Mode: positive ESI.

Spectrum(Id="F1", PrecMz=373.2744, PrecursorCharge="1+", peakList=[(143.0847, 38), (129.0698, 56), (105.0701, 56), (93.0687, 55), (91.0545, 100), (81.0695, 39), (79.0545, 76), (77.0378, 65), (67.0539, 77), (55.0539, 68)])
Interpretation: C24H37O3+; most likely C24H36O3 as [M+H]+. No structure assigned. Class: Steroids and steroid derivatives. Retention time: 112 s.
Peaks: 55.0539 = C4H7+; 67.0539 = C5H7+; 77.0378 = C6H5+; 79.0545 = C6H7+; 81.0695 = C6H9+; 91.0545 = C7H7+; 93.0687 = C7H9+; 105.0701 = C8H9+; 129.0698 = C10H9+; 143.0847 = C11H11+

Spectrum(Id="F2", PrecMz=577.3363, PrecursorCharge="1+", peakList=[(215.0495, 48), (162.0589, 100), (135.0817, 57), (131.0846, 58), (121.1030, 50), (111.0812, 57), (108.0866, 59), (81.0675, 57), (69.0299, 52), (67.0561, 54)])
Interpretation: Low-mass fragments fit 111.0812 C7H11O+. Formula: undetermined. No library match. Retention time: 101 s.

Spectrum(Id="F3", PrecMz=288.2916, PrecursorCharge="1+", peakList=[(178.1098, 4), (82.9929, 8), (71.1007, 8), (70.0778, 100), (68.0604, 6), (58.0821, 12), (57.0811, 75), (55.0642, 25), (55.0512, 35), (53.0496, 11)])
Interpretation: Best ion formula, uncertain: C17H38NO2+. This scan alone may not settle the call. Some main peaks are unassigned, so the spectrum may be mixed. Retention time: 121 s.

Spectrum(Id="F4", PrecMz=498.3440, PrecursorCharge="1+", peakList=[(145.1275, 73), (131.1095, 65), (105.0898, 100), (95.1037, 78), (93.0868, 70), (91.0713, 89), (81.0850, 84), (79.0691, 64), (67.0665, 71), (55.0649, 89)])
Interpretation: Best ion formula, uncertain: C27H48NO7+. This scan alone may not settle the call. Some main peaks are unassigned, so the spectrum may be mixed. Retention time: 119 s.

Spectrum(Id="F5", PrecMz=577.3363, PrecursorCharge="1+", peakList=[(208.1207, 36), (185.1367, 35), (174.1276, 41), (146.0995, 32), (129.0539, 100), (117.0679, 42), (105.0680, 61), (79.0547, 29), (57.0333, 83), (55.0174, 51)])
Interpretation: Low-mass fragments fit 174.1276 C12H16N+, 79.0547 C6H7+, 57.0333 C3H5O+, 55.0174 C3H3O+. Formula: undetermined. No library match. Retention time: 108 s.

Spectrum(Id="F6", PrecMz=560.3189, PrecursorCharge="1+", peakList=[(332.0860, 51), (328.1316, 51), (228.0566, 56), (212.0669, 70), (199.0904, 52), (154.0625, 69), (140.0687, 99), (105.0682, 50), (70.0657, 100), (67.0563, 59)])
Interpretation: Low-mass fragments fit 70.0657 C4H8N+. Formula: undetermined. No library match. Retention time: 90 s.

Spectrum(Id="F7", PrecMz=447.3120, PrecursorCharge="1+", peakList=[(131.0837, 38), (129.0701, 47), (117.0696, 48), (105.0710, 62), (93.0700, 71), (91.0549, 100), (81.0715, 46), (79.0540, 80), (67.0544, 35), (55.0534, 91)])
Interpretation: Low-mass fragments fit 129.0701 C10H9+, 117.0696 C9H9+, 93.0700 C7H9+, 67.0544 C5H7+, 55.0534 C4H7+. Candidate ion formulas, none certain: C24H47O5S+ (score 0.29, explains 87%). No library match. Retention time: 108 s.

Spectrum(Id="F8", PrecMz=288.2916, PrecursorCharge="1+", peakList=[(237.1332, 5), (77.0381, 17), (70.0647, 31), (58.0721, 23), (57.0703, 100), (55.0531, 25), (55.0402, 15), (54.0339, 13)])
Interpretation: Best ion formula, uncertain: C17H38NO2+. Retention time: 118 s.
Candidates for C17H34O2 [M+NH4]+, with the chance of each: Isopropyl myristate, CCCCCCCCCCCCCC(=O)OC(C)C 0.14; 7-Methyloctyl octanoate, CCCCCCCC(=O)OCCCCCCC(C)C 0.06; Nonyl octanoate, CCCCCCCCCOC(=O)CCCCCCC 0.05; octyl 7-methyloctanoate, CCCCCCCCOC(=O)CCCCCC(C)C 0.05; not listed 0.70
Peaks: 54.0339 = C3H4N+; 55.0531 = C4H7+; 57.0703 = C4H9+; 70.0647 = C4H8N+

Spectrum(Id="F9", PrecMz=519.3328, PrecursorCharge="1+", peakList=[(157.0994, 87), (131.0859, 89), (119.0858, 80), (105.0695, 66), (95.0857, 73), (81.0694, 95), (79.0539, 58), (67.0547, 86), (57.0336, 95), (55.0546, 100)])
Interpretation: Low-mass fragments fit 131.0859 C10H11+, 119.0858 C9H11+, 95.0857 C7H11+, 67.0547 C5H7+, 57.0336 C3H5O+, 55.0546 C4H7+. Formula: undetermined. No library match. Retention time: 108 s.

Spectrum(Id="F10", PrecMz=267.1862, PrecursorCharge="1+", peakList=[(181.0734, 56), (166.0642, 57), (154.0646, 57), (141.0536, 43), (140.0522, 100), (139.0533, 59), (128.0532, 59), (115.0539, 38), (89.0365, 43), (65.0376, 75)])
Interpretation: Best ion formula, uncertain: C18H23N2+. This scan alone may not settle the call. Some main peaks are unassigned, so the spectrum may be mixed. Retention time: 102 s.

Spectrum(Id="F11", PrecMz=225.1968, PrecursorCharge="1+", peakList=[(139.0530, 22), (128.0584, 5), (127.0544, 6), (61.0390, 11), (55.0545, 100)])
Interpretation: [M+H]+ of C13H24N2O; probably Dicyclohexylurea, O=C(NC1CCCCC1)NC1CCCCC1 or a near isomer. Retention time: 118 s.
Candidates for C13H24N2O [M+H]+, with the chance of each: Dicyclohexylurea, O=C(NC1CCCCC1)NC1CCCCC1 0.49; not listed 0.51
Peaks: 55.0545 = C4H7+ (loss of C9H18N2O)

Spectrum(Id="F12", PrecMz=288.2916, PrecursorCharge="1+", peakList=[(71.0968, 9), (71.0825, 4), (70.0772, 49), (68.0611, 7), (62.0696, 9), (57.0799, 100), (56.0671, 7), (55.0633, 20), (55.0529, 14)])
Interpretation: Best ion formula, uncertain: C17H38NO2+. This scan alone may not settle the call. Some main peaks are unassigned, so the spectrum may be mixed. Retention time: 120 s.

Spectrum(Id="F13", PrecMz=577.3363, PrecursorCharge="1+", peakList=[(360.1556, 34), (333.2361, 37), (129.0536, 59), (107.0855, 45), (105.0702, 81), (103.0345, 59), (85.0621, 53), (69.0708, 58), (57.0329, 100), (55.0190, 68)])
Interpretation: Low-mass fragments fit 107.0855 C8H11+, 105.0702 C8H9+, 69.0708 C5H9+, 57.0329 C3H5O+, 55.0190 C3H3O+. Formula: undetermined. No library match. Retention time: 109 s.

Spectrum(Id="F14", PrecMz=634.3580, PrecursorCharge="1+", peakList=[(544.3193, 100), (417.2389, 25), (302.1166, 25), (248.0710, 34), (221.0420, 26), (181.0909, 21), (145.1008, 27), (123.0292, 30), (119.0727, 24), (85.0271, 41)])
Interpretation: Formula: undetermined. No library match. Retention time: 102 s.

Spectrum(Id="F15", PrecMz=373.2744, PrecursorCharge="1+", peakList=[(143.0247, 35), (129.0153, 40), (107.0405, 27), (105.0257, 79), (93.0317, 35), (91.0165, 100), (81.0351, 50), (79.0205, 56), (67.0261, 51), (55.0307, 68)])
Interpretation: Ion formula C24H37O3+; adduct and structure open. This scan alone may not settle the call. Some main peaks are unassigned, so the spectrum may be mixed. Retention time: 111 s.

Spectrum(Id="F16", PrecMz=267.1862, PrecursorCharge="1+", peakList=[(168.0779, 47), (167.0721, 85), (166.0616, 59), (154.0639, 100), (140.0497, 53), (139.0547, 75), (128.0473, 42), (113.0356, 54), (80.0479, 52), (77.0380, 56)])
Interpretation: Likely calcium adduct ion: CaC14H29NO+. Retention time: 103 s.

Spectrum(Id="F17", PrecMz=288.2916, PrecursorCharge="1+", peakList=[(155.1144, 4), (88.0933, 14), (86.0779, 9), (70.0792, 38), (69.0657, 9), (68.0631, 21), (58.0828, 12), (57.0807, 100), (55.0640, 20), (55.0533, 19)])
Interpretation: Best ion formula, uncertain: C17H38NO2+. This scan alone may not settle the call. Some main peaks are unassigned, so the spectrum may be mixed. Retention time: 119 s.

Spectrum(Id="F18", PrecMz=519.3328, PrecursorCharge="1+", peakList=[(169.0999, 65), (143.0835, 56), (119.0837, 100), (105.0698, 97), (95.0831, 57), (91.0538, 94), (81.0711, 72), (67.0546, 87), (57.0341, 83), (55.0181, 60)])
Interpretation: Low-mass fragments fit 105.0698 C8H9+, 81.0711 C6H9+, 67.0546 C5H7+, 57.0341 C3H5O+, 55.0181 C3H3O+. Formula: undetermined. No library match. Retention time: 110 s.

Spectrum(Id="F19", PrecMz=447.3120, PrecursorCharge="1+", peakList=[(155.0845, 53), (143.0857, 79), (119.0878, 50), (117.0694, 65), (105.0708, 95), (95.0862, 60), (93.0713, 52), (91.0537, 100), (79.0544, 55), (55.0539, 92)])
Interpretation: C27H43O5+; most likely C27H42O5 as [M+H]+. No structure assigned. Class: Steroids and steroid derivatives. Retention time: 107 s.
Peaks: 55.0539 = C4H7+; 79.0544 = C6H7+; 91.0537 = C7H7+; 95.0862 = C7H11+; 105.0708 = C8H9+; 117.0694 = C9H9+; 143.0857 = C11H11+; 155.0845 = C12H11+

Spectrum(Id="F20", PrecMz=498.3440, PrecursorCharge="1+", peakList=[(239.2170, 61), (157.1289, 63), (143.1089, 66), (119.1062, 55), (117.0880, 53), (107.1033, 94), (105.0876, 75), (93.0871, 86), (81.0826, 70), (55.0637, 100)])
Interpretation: Best ion formula, uncertain: C27H48NO7+. This scan alone may not settle the call. Some main peaks are unassigned, so the spectrum may be mixed. Retention time: 119 s.

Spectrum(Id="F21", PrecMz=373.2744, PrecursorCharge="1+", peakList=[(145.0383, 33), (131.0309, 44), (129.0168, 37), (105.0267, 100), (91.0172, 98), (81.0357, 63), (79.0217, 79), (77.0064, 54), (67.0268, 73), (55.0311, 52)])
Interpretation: Ion formula C24H37O3+; adduct and structure open. This scan alone may not settle the call. Some main peaks are unassigned, so the spectrum may be mixed. Retention time: 112 s.

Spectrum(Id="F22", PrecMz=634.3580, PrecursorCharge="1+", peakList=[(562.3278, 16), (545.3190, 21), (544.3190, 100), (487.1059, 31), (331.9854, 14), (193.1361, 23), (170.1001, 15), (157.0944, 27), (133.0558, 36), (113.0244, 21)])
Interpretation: Low-mass fragments fit 113.0244 C5H5O3+. Formula: undetermined. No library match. Retention time: 101 s.

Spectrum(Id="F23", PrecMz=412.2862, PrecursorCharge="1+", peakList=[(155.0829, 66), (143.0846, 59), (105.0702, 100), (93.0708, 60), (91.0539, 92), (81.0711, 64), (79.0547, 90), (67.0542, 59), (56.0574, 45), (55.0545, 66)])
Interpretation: Low-mass fragments fit 105.0702 C8H9+, 93.0708 C7H9+, 81.0711 C6H9+, 79.0547 C6H7+, 67.0542 C5H7+, 55.0545 C4H7+. Formula: undetermined. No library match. Retention time: 100 s.

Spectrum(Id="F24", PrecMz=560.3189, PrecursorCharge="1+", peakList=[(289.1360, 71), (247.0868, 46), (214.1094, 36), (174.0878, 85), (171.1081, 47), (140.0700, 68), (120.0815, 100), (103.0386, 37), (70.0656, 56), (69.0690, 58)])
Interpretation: Low-mass fragments fit 103.0386 C4H7O3+, 70.0656 C4H8N+, 69.0690 C5H9+. Formula: undetermined. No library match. Retention time: 90 s.

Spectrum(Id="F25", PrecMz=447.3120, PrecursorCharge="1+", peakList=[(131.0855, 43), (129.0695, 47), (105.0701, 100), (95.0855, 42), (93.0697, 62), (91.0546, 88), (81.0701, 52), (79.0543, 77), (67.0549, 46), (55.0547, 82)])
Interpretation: C27H43O5+; most likely C27H42O5 as [M+H]+. No structure assigned. Class: Steroids and steroid derivatives. Retention time: 105 s.
Peaks: 55.0547 = C4H7+; 67.0549 = C5H7+; 79.0543 = C6H7+; 81.0701 = C6H9+; 91.0546 = C7H7+; 93.0697 = C7H9+; 95.0855 = C7H11+; 105.0701 = C8H9+; 129.0695 = C10H9+; 131.0855 = C10H11+

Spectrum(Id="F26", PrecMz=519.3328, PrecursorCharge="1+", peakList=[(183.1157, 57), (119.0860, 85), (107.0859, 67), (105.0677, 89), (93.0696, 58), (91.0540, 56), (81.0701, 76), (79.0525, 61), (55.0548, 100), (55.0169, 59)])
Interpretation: Low-mass fragments fit 119.0860 C9H11+, 107.0859 C8H11+, 81.0701 C6H9+, 55.0548 C4H7+, 55.0169 C3H3O+. Formula: undetermined. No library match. Retention time: 101 s.

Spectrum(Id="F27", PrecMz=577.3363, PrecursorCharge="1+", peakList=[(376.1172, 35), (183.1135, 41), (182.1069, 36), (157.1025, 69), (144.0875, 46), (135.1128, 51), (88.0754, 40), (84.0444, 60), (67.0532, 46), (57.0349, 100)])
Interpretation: Low-mass fragments fit 88.0754 C4H10NO+, 84.0444 C4H6NO+, 57.0349 C3H5O+. Formula: undetermined. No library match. Retention time: 114 s.

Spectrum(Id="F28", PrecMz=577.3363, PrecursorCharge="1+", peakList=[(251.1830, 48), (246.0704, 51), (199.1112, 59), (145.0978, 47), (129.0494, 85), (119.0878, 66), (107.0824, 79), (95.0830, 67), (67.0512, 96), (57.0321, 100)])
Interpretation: Low-mass fragments fit 57.0321 C3H5O+. Formula: undetermined. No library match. Retention time: 110 s.

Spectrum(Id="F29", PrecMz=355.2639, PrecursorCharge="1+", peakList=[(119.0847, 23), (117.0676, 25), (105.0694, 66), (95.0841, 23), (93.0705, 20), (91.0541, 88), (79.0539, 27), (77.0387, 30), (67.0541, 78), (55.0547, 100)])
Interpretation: Best ion formula, uncertain: C24H35O2+. Another ion of the same compound would help confirm this. Retention time: 114 s.
Peaks: 55.0547 = C4H7+; 67.0541 = C5H7+; 77.0387 = C6H5+; 79.0539 = C6H7+; 91.0541 = C7H7+; 93.0705 = C7H9+; 95.0841 = C7H11+; 105.0694 = C8H9+; 119.0847 = C9H11+

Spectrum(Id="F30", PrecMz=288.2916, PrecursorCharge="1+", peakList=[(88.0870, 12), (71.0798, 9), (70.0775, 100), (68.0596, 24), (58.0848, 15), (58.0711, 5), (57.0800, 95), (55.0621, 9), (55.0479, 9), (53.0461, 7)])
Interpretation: Best ion formula, uncertain: C17H38NO2+. This scan alone may not settle the call. Some main peaks are unassigned, so the spectrum may be mixed. Retention time: 121 s.

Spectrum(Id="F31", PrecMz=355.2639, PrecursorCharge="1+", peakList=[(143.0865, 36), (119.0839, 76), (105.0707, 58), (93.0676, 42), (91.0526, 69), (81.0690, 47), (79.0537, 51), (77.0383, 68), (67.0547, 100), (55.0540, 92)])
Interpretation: Best ion formula, uncertain: C24H35O2+. Another ion of the same compound would help confirm this. Retention time: 114 s.
Peaks: 55.0540 = C4H7+; 67.0547 = C5H7+; 77.0383 = C6H5+; 79.0537 = C6H7+; 81.0690 = C6H9+; 91.0526 = C7H7+; 105.0707 = C8H9+; 119.0839 = C9H11+; 143.0865 = C11H11+

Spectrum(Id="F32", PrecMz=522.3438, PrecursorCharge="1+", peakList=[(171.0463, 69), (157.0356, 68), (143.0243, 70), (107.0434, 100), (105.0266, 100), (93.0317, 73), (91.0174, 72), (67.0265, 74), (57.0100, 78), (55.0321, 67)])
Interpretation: Best ion formula, uncertain: C29H48NO7+. This scan alone may not settle the call. Some main peaks are unassigned, so the spectrum may be mixed. Retention time: 96 s.

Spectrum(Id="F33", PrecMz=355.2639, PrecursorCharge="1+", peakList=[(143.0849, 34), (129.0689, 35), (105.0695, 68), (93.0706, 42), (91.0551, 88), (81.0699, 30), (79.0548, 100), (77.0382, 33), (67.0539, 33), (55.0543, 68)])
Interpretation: Candidate ion formulas, none certain: C21H39O2S+ (score 0.65, explains 96%); C24H35O2+ (score 0.32, explains 92%). Assuming C21H39O2S+: fragment formulas: 143.0849 C11H11+, 129.0689 C10H9+, 105.0695 C8H9+, 93.0706 C7H9+, 91.0551 C7H7+, 81.0699 C6H9+, 79.0548 C6H7+, 77.0382 C6H5+, 67.0539 C5H7+, 55.0543 C4H7+. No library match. Retention time: 112 s.

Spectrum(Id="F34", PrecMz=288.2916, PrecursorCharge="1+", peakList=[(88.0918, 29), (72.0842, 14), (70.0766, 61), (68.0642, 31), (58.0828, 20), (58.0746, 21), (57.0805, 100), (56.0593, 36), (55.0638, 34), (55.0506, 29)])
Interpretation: Best ion formula, uncertain: C17H38NO2+. This scan alone may not settle the call. Some main peaks are unassigned, so the spectrum may be mixed. Retention time: 122 s.

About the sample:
Organism or sample type: Antarctic bacteria
Instrument: Agilent QTOF
Preparation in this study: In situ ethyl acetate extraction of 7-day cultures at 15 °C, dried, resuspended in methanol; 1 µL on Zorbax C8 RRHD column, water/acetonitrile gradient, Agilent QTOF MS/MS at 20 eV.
Medium: CGA
Dataset: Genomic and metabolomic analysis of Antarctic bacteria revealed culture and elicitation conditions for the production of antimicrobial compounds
Tags: Metabolome, Antarctic, Bacteria
